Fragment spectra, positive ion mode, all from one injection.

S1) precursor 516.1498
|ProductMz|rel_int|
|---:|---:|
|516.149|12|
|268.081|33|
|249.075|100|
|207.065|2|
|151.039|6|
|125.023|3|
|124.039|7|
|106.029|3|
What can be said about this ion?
Best ion formula, uncertain: C25H26NO11+. This scan alone may not settle the call. Estimated probability 0.68. tR 294 s.
Annotated peaks: 151.039 C8H7O3+ | 249.075 C13H13O5+ | 268.081 C12H14NO6+ | 516.149 precursor

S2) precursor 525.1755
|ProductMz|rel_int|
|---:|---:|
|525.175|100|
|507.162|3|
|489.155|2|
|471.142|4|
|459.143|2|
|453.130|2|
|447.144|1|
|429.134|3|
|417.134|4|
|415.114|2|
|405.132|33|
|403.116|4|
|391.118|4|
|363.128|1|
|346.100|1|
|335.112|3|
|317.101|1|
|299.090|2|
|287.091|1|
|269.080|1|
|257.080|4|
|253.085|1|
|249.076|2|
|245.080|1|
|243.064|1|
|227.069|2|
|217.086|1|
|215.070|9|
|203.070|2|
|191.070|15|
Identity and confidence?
Best ion formula, uncertain: C28H29O10+. This scan alone may not settle the call. Estimated probability 0.73. tR 295 s.
Annotated peaks: 191.070 C11H11O3+ | 203.070 C12H11O3+ | 215.070 C13H11O3+ | 217.086 C13H13O3+ | 249.076 C13H13O5+ | 257.080 C15H13O4+ | 287.091 C16H15O5+ | 335.112 C17H19O7+ loss of C11H10O3 | 391.118 C23H19O6+ loss of C5H10O4 | 403.116 C24H19O6+ loss of C4H10O4 | 405.132 C24H21O6+ loss of C4H8O4 | 417.134 C25H21O6+ loss of C3H8O4 | 429.134 C26H21O6+ loss of C2H8O4 | 459.143 C27H23O7+ loss of CH6O3 | 471.142 C28H23O7+ loss of 3 H2O | 489.155 C28H25O8+ loss of 2 H2O | 525.175 precursor

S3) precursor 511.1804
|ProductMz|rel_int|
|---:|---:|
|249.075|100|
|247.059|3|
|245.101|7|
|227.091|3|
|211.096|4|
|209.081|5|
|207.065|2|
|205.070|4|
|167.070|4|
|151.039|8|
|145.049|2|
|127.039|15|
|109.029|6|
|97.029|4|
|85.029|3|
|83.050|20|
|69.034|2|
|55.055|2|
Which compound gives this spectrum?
Best ion formula, uncertain: C24H31O12+. Estimated probability 0.80. tR 300 s.
Annotated peaks: 83.050 C5H7O+ | 97.029 C5H5O2+ | 109.029 C6H5O2+ | 127.039 C6H7O3+ | 151.039 C8H7O3+ | 209.081 C11H13O4+ | 211.096 C11H15O4+ | 245.101 C11H17O6+ | 249.075 C13H13O5+

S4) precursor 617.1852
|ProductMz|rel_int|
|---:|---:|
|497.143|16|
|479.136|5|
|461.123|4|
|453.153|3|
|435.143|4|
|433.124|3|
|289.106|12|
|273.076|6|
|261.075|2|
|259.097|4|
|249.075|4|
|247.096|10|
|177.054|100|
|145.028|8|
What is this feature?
Formula candidates: C28H34NaO14+ 0.20. tR 310 s.

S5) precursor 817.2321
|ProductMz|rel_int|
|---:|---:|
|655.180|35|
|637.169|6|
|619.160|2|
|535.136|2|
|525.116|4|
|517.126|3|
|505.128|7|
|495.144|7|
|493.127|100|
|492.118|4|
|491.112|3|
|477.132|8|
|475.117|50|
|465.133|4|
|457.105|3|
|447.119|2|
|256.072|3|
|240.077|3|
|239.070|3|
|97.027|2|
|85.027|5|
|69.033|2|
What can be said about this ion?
Best ion formula, uncertain: C42H41O17+. Estimated probability 0.83. tR 311 s.
Annotated peaks: 475.117 C30H19O6+ | 477.132 C30H21O6+ | 493.127 C30H21O7+ | 495.144 C30H23O7+ | 505.128 C31H21O7+ | 637.169 C36H29O11+ loss of C6H12O6 | 655.180 C36H31O12+ loss of C6H10O5

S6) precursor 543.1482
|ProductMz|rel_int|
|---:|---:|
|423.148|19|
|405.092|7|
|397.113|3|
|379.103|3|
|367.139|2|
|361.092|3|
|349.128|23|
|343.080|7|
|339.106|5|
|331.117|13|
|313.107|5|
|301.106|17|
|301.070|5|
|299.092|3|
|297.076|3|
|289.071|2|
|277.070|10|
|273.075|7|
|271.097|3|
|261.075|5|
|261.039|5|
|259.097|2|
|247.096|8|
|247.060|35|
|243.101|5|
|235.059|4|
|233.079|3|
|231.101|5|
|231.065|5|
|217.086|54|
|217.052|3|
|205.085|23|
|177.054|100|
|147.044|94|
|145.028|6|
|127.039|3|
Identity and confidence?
[M+H-H2O]+ of C27H28O13; best candidate, uncertain: 5-O-caffeoyl-4-O-sinapoylquinic acid, COc1cc(C=CC(=O)OC2C(O)CC(O)(C(=O)O)CC2OC(=O)C=Cc2ccc(O)c(O)c2)cc(OC)c1O. This scan alone may not settle the call. Estimated probability 0.55. tR 314 s.
Chance of each structure for C27H28O13 [M+H-H2O]+: 5-O-caffeoyl-4-O-sinapoylquinic acid, COc1cc(C=CC(=O)OC2C(O)CC(O)(C(=O)O)CC2OC(=O)C=Cc2ccc(O)c(O)c2)cc(OC)c1O, p=0.55 | COc1cc(C=CC(=O)OC2(C(=O)O)CC(O)C(O)C(OC(=O)C=Cc3ccc(O)c(O)c3)C2)cc(OC)c1O, p=0.04 | COc1cc(C=CC(=O)OC2CC(O)(C(=O)O)CC(O)C2OC(=O)C=Cc2ccc(O)c(O)c2)cc(OC)c1O (in silico), p=0.03 | not listed, p=0.38
Annotated peaks: 145.028 C9H5O2+ | 147.044 C9H7O2+ | 177.054 C10H9O3+ | 205.085 C12H13O3+ | 217.086 C13H13O3+ | 231.065 C13H11O4+ | 231.101 C14H15O3+ | 235.059 C12H11O5+ | 243.101 C15H15O3+ | 247.060 C13H11O5+ | 247.096 C14H15O4+ | 261.039 C13H9O6+ | 261.075 C14H13O5+ | 273.075 C15H13O5+ | 277.070 C14H13O6+ | 301.070 C16H13O6+ | 301.106 C17H17O5+ | 313.107 C18H17O5+ | 331.117 C18H19O6+ | 339.106 C16H19O8+ | 343.080 C18H15O7+ | 349.128 C18H21O7+ loss of C9H6O5

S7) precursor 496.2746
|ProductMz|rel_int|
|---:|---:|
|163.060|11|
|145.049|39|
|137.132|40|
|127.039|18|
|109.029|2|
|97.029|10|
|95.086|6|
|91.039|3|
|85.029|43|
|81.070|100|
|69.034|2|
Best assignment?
[M+NH4]+ of C22H38O11; a weak lead is Jasminoside N, CC(C)=CCCC(C)=CCOC1OC(COC2OC(CO)C(O)C(O)C2O)C(O)C(O)C1O or something close to it. Class: Prenol lipids. Estimated probability 0.51. tR 315 s.
Chance of each structure for C22H38O11 [M+NH4]+: Jasminoside N, CC(C)=CCCC(C)=CCOC1OC(COC2OC(CO)C(O)C(O)C2O)C(O)C(O)C1O, p=0.12 | C=CC(C)(CCC=C(C)C)OC1OC(CO)C(OC2OC(CO)C(O)C(O)C2O)C(O)C1O, p=0.09 | CC(C)=CCCC(C)=CCOC1OC(CO)C(OC2OC(CO)C(O)C(O)C2O)C(O)C1O, p=0.06 | C=CC(C)(CCC=C(C)C)OC1OC(COC2OC(CO)C(O)C(O)C2O)C(O)C(O)C1O (in silico), p=0.03 | not listed, p=0.70
Annotated peaks: 81.070 C6H9+ | 85.029 C4H5O2+ | 95.086 C7H11+ | 97.029 C5H5O2+ | 127.039 C6H7O3+ | 137.132 C10H17+ | 145.049 C6H9O4+ | 163.060 C6H11O5+

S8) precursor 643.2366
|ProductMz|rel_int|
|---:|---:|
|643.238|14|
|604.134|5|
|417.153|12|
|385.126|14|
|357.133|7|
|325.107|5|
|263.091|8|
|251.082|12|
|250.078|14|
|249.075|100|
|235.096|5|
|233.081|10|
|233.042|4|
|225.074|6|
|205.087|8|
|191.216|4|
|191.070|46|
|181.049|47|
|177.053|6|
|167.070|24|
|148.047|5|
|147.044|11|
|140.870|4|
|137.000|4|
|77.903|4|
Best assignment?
Ion C33H39O13+, likely [M+H]+ of C33H38O13; structure open. Estimated probability 0.79. tR 326 s.
Chance of each structure for C33H38O13 [M+H]+: HDPP-syringaresinol, COc1cc(C(=O)C(CO)Oc2c(OC)cc(C3OCC4C(c5cc(OC)c(O)c(OC)c5)OCC34)cc2OC)cc(OC)c1O (in silico), p=0.10 | not listed, p=0.90
Annotated peaks: 147.044 C9H7O2+ | 167.070 C9H11O3+ | 181.049 C9H9O4+ | 191.070 C11H11O3+ | 205.087 C12H13O3+ | 233.081 C13H13O4+ | 235.096 C13H15O4+ | 249.075 C13H13O5+ | 263.091 C14H15O5+ | 325.107 C19H17O5+ | 357.133 C20H21O6+ | 643.238 precursor

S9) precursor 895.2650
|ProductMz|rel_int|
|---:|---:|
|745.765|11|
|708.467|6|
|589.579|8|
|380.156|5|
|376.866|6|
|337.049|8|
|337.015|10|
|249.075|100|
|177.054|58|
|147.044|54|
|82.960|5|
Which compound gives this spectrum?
[M+H]+ of C44H46O20; a weak lead is Smilaside f, COc1cc(C=CC(=O)OCC2OC(COC(=O)C=Cc3ccc(O)cc3)(OC3OC(COC(C)=O)C(O)C(O)C3OC(C)=O)C(OC(=O)C=Cc3ccc(O)cc3)C2O)ccc1O or something close to it. Estimated probability 0.51. tR 326 s.
Chance of each structure for C44H46O20 [M+H]+: Smilaside f, COc1cc(C=CC(=O)OCC2OC(COC(=O)C=Cc3ccc(O)cc3)(OC3OC(COC(C)=O)C(O)C(O)C3OC(C)=O)C(OC(=O)C=Cc3ccc(O)cc3)C2O)ccc1O, p=0.20 | COc1cc(C=CC(=O)OCC2OC(OC3(COC(C)=O)OC(COC(=O)C=Cc4ccc(O)cc4)C(O)C3OC(=O)C=Cc3ccc(O)cc3)C(OC(C)=O)C(O)C2O)ccc1O, p=0.07 | COc1cc(-c2c(C)cc(OC3OC(CO)C(O)C(OC(=O)C=Cc4ccc(O)c(OC)c4)C3O)cc2OC2OC(CO)C(O)C(O)C2OC(=O)C=Cc2ccc(O)cc2)oc(=O)c1 (in silico), p=0.03 | not listed, p=0.70
Annotated peaks: 147.044 C9H7O2+ | 177.054 C10H9O3+ | 249.075 C13H13O5+

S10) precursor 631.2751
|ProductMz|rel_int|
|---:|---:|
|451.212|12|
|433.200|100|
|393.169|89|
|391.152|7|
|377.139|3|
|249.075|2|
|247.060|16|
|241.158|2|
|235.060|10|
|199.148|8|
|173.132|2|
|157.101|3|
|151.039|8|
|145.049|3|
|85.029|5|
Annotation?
Best ion formula, uncertain: C33H43O12+. Estimated probability 0.64. tR 328 s.
Annotated peaks: 85.029 C4H5O2+ | 151.039 C8H7O3+ | 199.148 C15H19+ | 235.060 C12H11O5+ | 247.060 C13H11O5+ | 393.169 C24H25O5+ | 433.200 C27H29O5+ loss of C6H14O7 | 451.212 C27H31O6+ loss of C6H12O6

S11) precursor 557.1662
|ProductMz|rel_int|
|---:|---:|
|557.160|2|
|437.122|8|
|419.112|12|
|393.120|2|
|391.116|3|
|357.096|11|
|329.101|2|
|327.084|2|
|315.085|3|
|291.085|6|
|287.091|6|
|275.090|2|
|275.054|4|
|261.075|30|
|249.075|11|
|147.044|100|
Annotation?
[M+H]+ of C28H28O12; a weak lead is Aloenin-2'-p-coumaroyl ester, COc1cc(-c2c(C)cc(O)cc2OC2OC(CO)C(O)C(O)C2OC(=O)C=Cc2ccc(O)cc2)oc(=O)c1 or something close to it. This scan alone may not settle the call. Estimated probability 0.58. tR 333 s.
Chance of each structure for C28H28O12 [M+H]+: Aloenin-2'-p-coumaroyl ester, COc1cc(-c2c(C)cc(O)cc2OC2OC(CO)C(O)C(O)C2OC(=O)C=Cc2ccc(O)cc2)oc(=O)c1, p=0.58 | not listed, p=0.42
Annotated peaks: 147.044 C9H7O2+ | 249.075 C13H13O5+ | 261.075 C14H13O5+ | 287.091 C16H15O5+ | 357.096 C19H17O7+ | 419.112 C24H19O7+ loss of C4H10O5 | 437.122 C24H21O8+ loss of C4H8O4 | 557.160 precursor

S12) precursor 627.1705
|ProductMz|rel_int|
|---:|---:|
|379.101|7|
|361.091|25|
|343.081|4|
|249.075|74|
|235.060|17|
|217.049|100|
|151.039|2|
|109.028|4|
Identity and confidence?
Best ion formula, uncertain: C31H31O14+. Estimated probability 0.65. tR 334 s.
Annotated peaks: 109.028 C6H5O2+ | 217.049 C12H9O4+ | 235.060 C12H11O5+ | 249.075 C13H13O5+ | 343.081 C18H15O7+ | 361.091 C18H17O8+ | 379.101 C18H19O9+

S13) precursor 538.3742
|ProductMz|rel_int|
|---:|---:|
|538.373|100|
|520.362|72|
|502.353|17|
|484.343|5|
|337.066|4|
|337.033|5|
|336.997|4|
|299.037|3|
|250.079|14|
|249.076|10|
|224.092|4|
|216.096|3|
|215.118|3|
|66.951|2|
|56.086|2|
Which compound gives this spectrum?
Best ion formula, uncertain: C30H52NO7+. This scan alone may not settle the call. Estimated probability 0.73. tR 339 s.
Annotated peaks: 224.092 C11H14NO4+ | 249.076 C13H13O5+ | 484.343 C30H46NO4+ loss of 3 H2O | 502.353 C30H48NO5+ loss of 2 H2O | 520.362 C30H50NO6+ loss of H2O | 538.373 precursor

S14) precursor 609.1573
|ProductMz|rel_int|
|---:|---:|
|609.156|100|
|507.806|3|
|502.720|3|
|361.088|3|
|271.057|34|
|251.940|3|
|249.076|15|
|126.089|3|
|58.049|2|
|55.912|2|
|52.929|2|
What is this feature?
Best ion formula, uncertain: C29H30NaO13+. Estimated probability 0.81. tR 340 s.
Chance of each structure for C29H30O13 [M+Na]+: COc1cc(-c2c(C)cc(O)cc2OC2OC(COC(=O)C=Cc3ccc(O)c(OC)c3)C(O)C(O)C2O)oc(=O)c1, p=0.14 | not listed, p=0.86
Annotated peaks: 249.076 C13H13O5+ | 271.057 C13H12NaO5+ | 361.088 C16H18NaO8+ | 609.156 precursor

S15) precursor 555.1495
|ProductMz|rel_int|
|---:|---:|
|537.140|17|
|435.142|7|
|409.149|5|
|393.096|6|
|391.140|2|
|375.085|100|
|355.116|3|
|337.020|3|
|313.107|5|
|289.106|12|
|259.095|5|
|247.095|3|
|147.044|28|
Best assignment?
Ion C28H27O12+, likely [M+H]+ of C28H26O12; structure open. This scan alone may not settle the call. Estimated probability 0.73. tR 342 s.
Annotated peaks: 147.044 C9H7O2+ | 259.095 C15H15O4+ | 289.106 C16H17O5+ | 313.107 C18H17O5+ | 375.085 C22H15O6+ loss of C6H12O6 | 393.096 C22H17O7+ loss of C6H10O5 | 537.140 C28H25O11+ loss of H2O

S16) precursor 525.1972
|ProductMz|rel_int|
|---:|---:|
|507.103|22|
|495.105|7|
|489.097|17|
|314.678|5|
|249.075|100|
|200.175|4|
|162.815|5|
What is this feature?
Best ion formula, uncertain: C23H34NaO12+. This scan alone may not settle the call. Estimated probability 0.62. tR 343 s.
Annotated peaks: 249.075 C13H13O5+

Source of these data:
Source: Aloe camperi
MS platform: Orbitrap Fusion
This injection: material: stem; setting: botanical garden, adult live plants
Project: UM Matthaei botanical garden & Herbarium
Keywords: Plant peptides
